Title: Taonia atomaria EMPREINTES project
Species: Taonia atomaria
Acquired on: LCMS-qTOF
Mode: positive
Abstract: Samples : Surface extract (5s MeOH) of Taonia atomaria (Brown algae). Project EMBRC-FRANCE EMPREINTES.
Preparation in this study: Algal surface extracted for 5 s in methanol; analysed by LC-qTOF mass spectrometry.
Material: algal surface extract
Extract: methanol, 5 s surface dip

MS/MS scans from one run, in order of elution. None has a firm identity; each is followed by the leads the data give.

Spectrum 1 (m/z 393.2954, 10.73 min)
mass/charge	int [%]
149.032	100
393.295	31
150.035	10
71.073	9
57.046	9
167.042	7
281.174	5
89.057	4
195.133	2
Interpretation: Tentative composition C22H42NaO4+. A better scan would help confirm this. Much of the strong signal is not assigned to this ion.

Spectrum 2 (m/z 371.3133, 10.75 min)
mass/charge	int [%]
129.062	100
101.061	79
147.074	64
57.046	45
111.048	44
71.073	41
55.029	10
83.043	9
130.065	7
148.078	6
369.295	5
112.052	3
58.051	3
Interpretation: Composition C22H43O4+; not identified further. A better scan would help confirm this. Much of the strong signal is not assigned to this ion.

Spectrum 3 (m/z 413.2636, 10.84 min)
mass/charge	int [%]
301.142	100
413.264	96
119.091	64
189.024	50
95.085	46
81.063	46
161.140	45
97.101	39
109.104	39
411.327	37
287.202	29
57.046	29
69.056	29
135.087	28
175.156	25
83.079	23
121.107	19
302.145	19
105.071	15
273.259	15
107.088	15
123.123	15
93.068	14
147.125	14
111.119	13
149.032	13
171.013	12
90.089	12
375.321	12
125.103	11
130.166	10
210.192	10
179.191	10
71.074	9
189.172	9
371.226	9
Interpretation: Main product ions: 301.142 C16H22NaO4+, 287.202 C19H27O2+, 97.101 C7H13+, 95.085 C7H11+. Tentative composition C24H38NaO4+.

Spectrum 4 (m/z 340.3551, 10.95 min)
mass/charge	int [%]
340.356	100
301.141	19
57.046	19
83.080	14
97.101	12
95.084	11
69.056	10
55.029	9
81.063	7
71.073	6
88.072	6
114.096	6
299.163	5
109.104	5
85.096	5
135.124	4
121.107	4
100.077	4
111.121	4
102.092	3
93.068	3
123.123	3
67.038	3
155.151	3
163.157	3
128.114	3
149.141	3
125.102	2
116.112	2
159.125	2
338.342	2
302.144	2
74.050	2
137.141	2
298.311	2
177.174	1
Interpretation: Tentative composition C22H46NO+.

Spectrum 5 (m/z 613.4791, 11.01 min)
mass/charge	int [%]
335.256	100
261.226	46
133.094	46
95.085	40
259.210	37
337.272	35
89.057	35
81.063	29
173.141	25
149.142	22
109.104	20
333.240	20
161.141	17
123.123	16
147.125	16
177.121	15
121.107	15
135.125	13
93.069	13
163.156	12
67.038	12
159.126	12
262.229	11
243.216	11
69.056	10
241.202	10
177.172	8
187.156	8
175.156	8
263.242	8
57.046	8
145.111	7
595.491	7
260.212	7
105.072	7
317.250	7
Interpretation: Composition C39H65O5+; not identified further. A better scan would help confirm this. Much of the strong signal is not assigned to this ion.

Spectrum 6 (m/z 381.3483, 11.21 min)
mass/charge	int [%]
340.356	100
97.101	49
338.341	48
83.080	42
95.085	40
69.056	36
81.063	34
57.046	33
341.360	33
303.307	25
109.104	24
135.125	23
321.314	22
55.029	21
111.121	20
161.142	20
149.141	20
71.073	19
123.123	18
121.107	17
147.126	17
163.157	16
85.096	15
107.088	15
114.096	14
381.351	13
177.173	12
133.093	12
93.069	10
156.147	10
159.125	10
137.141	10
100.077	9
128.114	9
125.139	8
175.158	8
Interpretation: Small ions: 149.141 C5H17N4O+, 97.101 C7H13+, 55.029 C2H3N2+. No confident formula. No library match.

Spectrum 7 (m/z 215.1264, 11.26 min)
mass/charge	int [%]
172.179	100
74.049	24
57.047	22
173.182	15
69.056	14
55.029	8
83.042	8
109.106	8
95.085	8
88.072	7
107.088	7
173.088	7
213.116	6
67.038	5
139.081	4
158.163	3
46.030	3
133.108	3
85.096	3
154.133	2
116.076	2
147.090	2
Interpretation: Small ions: 95.085 C7H11+, 55.029 C2H3N2+. No confident formula. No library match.

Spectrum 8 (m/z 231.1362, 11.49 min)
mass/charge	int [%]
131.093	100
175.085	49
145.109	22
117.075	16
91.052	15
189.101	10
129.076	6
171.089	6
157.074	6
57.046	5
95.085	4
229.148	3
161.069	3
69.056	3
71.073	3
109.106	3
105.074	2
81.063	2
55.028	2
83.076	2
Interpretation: Composition C15H19O2+; not identified further. A better scan would help confirm this. Much of the strong signal is not assigned to this ion.
